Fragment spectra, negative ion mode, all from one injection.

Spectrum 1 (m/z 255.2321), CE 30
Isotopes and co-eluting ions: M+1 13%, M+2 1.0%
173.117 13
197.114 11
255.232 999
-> Best ion formula, uncertain: C16H31O2-. Eluted at 12.5 min.

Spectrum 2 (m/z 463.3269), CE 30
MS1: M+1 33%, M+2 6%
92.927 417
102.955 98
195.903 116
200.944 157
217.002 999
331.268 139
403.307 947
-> Best ion formula, uncertain: C24H47O8-. This scan alone may not settle the call. Much of the strong signal is not assigned to this ion. Eluted at 12.5 min.

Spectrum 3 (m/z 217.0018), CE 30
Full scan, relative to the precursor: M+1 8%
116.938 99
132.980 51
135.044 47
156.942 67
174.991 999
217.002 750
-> Precursor loses C2H2O to 174.991. Formula candidates: C7H6ClN2O4- (score 0.26, explains 51%). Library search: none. Eluted at 12.5 min.

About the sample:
Acquired on: Thermo Q Exactive Plus Orbitrap
Method: CSH, negative mode
Run type: pooled QC
This injection: material: Jejunum
Title: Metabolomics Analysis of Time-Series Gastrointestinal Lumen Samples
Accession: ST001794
